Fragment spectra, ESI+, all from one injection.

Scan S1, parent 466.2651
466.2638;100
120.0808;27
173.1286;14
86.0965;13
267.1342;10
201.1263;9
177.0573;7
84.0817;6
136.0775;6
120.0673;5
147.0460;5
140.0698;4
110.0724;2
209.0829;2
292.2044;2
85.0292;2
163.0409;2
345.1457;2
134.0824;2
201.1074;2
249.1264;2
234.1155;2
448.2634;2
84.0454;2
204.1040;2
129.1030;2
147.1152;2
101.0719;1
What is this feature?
Fragments with one fitting formula: 129.1030 C6H13N2O+, 120.0808 C8H10N+, 101.0719 C4H9N2O+, 86.0965 C5H12N+, 85.0292 C4H5O2+, 84.0817 C5H10N+, 84.0454 C4H6NO+. Possible markers: 120.0808 (phenylalanine immonium), 86.0965 (leucine or isoleucine immonium), 84.0817 (lysine or pipecolate immonium). No formula scored well. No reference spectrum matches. Observed at 131 s.

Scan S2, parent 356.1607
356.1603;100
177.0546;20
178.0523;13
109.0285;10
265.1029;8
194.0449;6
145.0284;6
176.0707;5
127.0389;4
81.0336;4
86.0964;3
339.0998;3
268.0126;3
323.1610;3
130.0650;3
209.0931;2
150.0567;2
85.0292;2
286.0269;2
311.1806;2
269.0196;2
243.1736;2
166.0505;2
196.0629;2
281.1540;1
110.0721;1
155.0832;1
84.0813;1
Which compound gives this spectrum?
Fragments with one fitting formula: 130.0650 C9H8N+, 86.0964 C5H12N+, 85.0292 C4H5O2+. Possible markers: 86.0964 (leucine or isoleucine immonium). No formula scored well. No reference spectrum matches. Observed at 120 s.

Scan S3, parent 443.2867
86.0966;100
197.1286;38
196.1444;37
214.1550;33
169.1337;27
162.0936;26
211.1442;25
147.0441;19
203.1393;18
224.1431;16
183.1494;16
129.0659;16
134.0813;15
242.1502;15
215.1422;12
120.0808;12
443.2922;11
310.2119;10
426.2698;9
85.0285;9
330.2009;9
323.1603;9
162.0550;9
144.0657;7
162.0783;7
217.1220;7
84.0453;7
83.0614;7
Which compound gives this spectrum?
Fragments with one fitting formula: 144.0657 C6H10NO3+, 134.0813 C5H12NO3+, 120.0808 C8H10N+, 86.0966 C5H12N+, 85.0285 C4H5O2+, 84.0453 C4H6NO+, 83.0614 C4H7N2+. Possible markers: 86.0966 (leucine or isoleucine immonium). Ranked ion formulas (unconfirmed): C21H39N4O6+ 0.39; C19H44N2O7P+ 0.15. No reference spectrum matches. Observed at 130 s.

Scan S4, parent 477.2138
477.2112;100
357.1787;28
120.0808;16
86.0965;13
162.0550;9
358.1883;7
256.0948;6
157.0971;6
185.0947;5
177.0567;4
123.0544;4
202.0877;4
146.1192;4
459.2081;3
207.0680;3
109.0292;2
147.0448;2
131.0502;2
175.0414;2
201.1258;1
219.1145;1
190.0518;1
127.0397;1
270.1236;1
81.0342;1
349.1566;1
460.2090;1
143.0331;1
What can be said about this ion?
Fragments with one fitting formula: 120.0808 C8H10N+, 109.0292 C6H5O2+, 86.0965 C5H12N+. Possible markers: 120.0808 (phenylalanine immonium), 86.0965 (leucine or isoleucine immonium). No formula scored well. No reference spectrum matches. Observed at 180 s.

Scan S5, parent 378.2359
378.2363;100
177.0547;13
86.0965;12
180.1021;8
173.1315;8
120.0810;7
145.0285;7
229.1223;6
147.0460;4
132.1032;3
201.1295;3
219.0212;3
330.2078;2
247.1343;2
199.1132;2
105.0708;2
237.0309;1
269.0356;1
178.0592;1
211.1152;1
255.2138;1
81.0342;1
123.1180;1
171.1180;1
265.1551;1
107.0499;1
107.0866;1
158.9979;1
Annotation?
Fragments with one fitting formula: 171.1180 C13H15+, 123.1180 C9H15+, 120.0810 C8H10N+, 107.0866 C8H11+, 107.0499 C7H7O+, 105.0708 C8H9+, 86.0965 C5H12N+, 81.0342 C5H5O+. Possible markers: 120.0810 (phenylalanine immonium), 86.0965 (leucine or isoleucine immonium). No formula scored well. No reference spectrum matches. Observed at 168 s.

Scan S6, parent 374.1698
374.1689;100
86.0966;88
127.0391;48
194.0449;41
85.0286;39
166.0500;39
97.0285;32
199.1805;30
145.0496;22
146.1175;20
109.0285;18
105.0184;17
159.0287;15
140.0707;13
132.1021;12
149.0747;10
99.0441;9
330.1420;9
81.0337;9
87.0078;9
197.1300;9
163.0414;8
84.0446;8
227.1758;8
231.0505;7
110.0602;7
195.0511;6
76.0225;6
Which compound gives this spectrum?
C17H25N3NaO5+; most likely C17H25N3O5 as [M+Na]+. No structure assigned. This ion alone may not settle the call. Estimated probability 0.83. Observed at 124 s.
Annotated peaks: 81.0337 C5H5O+ | 84.0446 C4H6NO+ | 85.0286 C4H5O2+ | 86.0966 C5H12N+ | 87.0078 C3H3O3+ | 97.0285 C5H5O2+ | 99.0441 C5H7O2+ | 105.0184 C3H5O4+ | 109.0285 C6H5O2+ | 110.0602 C6H8NO+ | 127.0391 C6H7O3+ | 132.1021 C6H14NO2+ | 140.0707 C7H10NO2+ | 145.0496 C6H9O4+ | 146.1175 C7H16NO2+ | 159.0287 C6H7O5+ | 166.0500 C8H8NO3+ | 194.0449 C9H8NO4+ | 199.1805 C11H23N2O+ | 330.1420 C15H21N3NaO4+ (C2H4O lost) | 374.1689 precursor

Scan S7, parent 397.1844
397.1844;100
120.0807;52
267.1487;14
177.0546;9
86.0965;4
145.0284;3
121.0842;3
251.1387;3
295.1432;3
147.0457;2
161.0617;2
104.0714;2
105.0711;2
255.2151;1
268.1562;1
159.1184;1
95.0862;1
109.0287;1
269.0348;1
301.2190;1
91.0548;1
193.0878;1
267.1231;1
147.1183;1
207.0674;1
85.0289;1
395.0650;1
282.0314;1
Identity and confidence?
Fragments with one fitting formula: 120.0807 C8H10N+, 86.0965 C5H12N+. Possible markers: 120.0807 (phenylalanine immonium). No formula scored well. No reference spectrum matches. Observed at 168 s.

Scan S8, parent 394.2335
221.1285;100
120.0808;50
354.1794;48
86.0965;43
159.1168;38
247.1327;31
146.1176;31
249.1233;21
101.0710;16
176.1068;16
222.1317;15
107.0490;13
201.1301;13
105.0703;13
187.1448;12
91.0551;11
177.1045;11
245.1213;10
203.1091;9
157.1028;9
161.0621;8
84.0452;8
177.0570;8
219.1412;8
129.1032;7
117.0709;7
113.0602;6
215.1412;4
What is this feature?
Tentative composition C20H32N3O5+. Estimated probability 0.59. Observed at 178 s.
Annotated peaks: 84.0452 C4H6NO+ | 86.0965 C5H12N+ | 91.0551 C7H7+ | 101.0710 C4H9N2O+ | 105.0703 C8H9+ | 107.0490 C7H7O+ | 113.0602 C6H9O2+ | 117.0709 C9H9+ | 120.0808 C8H10N+ | 129.1032 C6H13N2O+ | 146.1176 C7H16NO2+ | 159.1168 C12H15+ | 176.1068 C11H14NO+ | 187.1448 C9H19N2O2+ | 221.1285 C12H17N2O2+ | 247.1327 C15H19O3+ | 249.1233 C13H17N2O3+
Chance of each structure for C20H31N3O5 [M+H]+: COC(=O)C(CC(C)C)NC(=O)C(C)NC(=O)C(O)C(N)c1ccc(C)cc1 (0.21) | COC(=O)C(CC(C)C)NC(=O)C(Cc1ccccc1)NC(=O)C(N)C(C)O (in silico) (0.03) | none of these (0.76)

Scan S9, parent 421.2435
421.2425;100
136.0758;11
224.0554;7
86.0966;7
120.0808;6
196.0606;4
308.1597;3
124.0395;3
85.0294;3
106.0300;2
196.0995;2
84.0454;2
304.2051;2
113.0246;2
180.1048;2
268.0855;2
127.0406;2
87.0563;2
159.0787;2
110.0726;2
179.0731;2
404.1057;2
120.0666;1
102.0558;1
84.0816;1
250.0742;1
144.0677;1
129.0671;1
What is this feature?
Fragments with one fitting formula: 120.0808 C8H10N+, 102.0558 C4H8NO2+, 87.0563 C3H7N2O+, 86.0966 C5H12N+, 85.0294 C4H5O2+, 84.0816 C5H10N+, 84.0454 C4H6NO+. Possible markers: 120.0808 (phenylalanine immonium), 86.0966 (leucine or isoleucine immonium), 84.0454 (glutamate or glutamine fragment). No formula scored well. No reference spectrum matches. Observed at 127 s.

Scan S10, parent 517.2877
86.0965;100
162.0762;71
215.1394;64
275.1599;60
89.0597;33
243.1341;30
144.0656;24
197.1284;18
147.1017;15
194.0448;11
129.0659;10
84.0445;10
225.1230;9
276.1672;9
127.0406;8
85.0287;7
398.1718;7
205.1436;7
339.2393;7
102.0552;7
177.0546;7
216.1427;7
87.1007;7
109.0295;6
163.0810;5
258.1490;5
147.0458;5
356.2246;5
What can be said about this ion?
Fragments with one fitting formula: 144.0656 C6H10NO3+, 109.0295 C6H5O2+, 102.0552 C4H8NO2+, 89.0597 C4H9O2+, 86.0965 C5H12N+, 85.0287 C4H5O2+, 84.0445 C4H6NO+. Possible markers: 89.0597 (polyethylene glycol unit), 86.0965 (leucine or isoleucine immonium). No formula scored well. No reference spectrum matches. Observed at 143 s.

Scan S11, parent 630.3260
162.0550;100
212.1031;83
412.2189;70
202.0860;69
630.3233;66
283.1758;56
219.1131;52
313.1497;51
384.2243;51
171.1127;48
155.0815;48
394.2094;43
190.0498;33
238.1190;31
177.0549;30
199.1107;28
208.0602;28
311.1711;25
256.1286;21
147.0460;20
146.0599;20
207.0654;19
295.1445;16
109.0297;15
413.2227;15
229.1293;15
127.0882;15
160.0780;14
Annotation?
No formula scored well. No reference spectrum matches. Observed at 172 s.

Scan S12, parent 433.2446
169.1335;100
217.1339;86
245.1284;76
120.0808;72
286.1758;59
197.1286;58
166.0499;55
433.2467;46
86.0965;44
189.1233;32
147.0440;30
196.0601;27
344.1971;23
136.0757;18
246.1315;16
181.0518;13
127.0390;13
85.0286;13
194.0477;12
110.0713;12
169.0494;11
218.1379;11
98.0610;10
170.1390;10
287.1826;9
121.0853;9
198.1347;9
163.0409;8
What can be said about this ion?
Tentative composition C22H33N4O5+. Estimated probability 0.59. Observed at 143 s.
Annotated peaks: 85.0286 C4H5O2+ | 86.0965 C5H12N+ | 98.0610 C5H8NO+ | 110.0713 C5H8N3+ | 120.0808 C8H10N+ | 127.0390 C6H7O3+ | 136.0757 C8H10NO+ | 147.0440 C9H7O2+ | 166.0499 C8H8NO3+ | 169.0494 C8H9O4+ | 169.1335 C9H17N2O+ | 189.1233 C8H17N2O3+ | 196.0601 C9H10NO4+ | 197.1286 C10H17N2O2+ | 217.1339 C13H17N2O+ | 245.1284 C14H17N2O2+ | 286.1758 C13H24N3O4+ | 344.1971 C19H26N3O3+ (C3H7NO2 lost) | 433.2467 precursor

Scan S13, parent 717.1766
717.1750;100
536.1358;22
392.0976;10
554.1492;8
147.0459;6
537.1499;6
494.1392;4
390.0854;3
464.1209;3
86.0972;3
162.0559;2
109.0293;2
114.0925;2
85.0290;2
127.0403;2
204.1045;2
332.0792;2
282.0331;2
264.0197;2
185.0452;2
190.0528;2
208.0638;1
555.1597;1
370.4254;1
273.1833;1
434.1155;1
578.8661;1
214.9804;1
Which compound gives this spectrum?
Fragments with one fitting formula: 114.0925 C6H12NO+, 109.0293 C6H5O2+, 86.0972 C5H12N+, 85.0290 C4H5O2+. No formula scored well. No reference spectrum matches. Observed at 132 s.

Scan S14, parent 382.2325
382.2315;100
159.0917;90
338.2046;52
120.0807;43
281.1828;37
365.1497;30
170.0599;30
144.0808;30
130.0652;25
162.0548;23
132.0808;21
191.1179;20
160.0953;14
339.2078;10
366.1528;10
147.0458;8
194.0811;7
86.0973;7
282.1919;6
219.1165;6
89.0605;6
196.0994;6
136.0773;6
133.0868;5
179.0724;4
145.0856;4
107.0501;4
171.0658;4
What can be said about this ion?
Fragments with one fitting formula: 159.0917 C10H11N2+, 144.0808 C10H10N+, 132.0808 C9H10N+, 130.0652 C9H8N+, 120.0807 C8H10N+, 89.0605 C4H9O2+, 86.0973 C5H12N+. Possible markers: 159.0917 (tryptophan immonium), 130.0652 (indole methylene), 120.0807 (phenylalanine immonium). No formula scored well. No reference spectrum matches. Observed at 162 s.

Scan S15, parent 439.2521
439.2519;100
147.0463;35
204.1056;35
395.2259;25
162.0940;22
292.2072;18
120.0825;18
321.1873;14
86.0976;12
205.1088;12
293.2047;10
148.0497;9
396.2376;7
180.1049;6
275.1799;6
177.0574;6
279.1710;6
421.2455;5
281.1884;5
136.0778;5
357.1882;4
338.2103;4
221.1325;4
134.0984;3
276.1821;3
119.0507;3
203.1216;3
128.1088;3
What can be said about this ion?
Fragments with one fitting formula: 86.0976 C5H12N+. Possible markers: 86.0976 (leucine or isoleucine immonium). No formula scored well. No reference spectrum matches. Observed at 166 s.

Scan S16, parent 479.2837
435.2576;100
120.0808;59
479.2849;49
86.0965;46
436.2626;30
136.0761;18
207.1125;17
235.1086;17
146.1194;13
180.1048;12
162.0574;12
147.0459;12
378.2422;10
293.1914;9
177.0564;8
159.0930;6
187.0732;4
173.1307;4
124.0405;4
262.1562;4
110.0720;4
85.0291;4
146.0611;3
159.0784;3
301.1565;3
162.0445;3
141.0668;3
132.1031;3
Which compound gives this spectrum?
Fragments with one fitting formula: 136.0761 C8H10NO+, 120.0808 C8H10N+, 86.0965 C5H12N+. Possible markers: 136.0761 (tyrosine immonium), 120.0808 (phenylalanine immonium), 86.0965 (leucine or isoleucine immonium). No formula scored well. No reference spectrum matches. Observed at 175 s.

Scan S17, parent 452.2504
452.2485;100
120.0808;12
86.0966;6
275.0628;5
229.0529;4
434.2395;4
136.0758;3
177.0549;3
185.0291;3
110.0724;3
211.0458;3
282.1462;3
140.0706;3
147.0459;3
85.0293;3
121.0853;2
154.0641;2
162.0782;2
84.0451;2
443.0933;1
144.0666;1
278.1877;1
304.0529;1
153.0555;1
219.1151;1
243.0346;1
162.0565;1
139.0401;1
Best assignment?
Tentative composition C20H38NO10+. The call may need more than this one scan. Estimated probability 0.51. Observed at 130 s.
Annotated peaks: 85.0293 C4H5O2+ | 139.0401 C7H7O3+ | 153.0555 C8H9O3+ | 154.0641 C11H8N+ | 177.0549 C10H9O3+ | 185.0291 C4H9O8+ | 211.0458 C6H11O8+ | 243.0346 C6H11O10+ | 434.2395 C20H36NO9+ (H2O lost) | 452.2485 precursor

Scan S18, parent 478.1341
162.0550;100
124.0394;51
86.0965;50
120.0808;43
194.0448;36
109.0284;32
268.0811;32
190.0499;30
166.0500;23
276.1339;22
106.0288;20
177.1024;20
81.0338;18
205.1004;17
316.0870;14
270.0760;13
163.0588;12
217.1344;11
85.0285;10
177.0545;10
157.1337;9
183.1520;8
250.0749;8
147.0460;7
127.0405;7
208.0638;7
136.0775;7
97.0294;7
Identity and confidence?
Tentative composition C22H24NO11+. Estimated probability 0.65. Observed at 157 s.
Annotated peaks: 81.0338 C5H5O+ | 85.0285 C4H5O2+ | 86.0965 C5H12N+ | 97.0294 C5H5O2+ | 106.0288 C6H4NO+ | 109.0284 C6H5O2+ | 120.0808 C8H10N+ | 124.0394 C6H6NO2+ | 162.0550 C9H8NO2+ | 166.0500 C8H8NO3+ | 177.0545 C10H9O3+ | 190.0499 C10H8NO3+ | 194.0448 C9H8NO4+ | 205.1004 C16H13+ | 268.0811 C12H14NO6+ | 270.0760 C15H12NO4+ | 276.1339 C16H20O4+•

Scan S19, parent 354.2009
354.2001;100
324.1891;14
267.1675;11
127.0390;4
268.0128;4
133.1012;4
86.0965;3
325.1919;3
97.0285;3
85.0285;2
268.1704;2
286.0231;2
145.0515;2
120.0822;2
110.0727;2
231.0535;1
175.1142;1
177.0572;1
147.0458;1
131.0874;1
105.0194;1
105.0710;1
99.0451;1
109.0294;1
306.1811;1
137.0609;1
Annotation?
Losses from the precursor: CH2O to 324.1891. Fragments with one fitting formula: 133.1012 C10H13+, 109.0294 C6H5O2+, 105.0710 C8H9+, 99.0451 C5H7O2+, 86.0965 C5H12N+, 85.0285 C4H5O2+. Possible markers: 86.0965 (leucine or isoleucine immonium). No formula scored well. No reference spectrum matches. Observed at 142 s.

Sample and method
Organism or sample type: Zea mays with Bacillus subtilis
Instrument: Q-Exactive
Preparation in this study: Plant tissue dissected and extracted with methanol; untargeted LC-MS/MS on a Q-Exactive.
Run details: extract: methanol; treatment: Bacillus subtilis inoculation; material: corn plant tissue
Title: Corn-Bacillus Interaction V
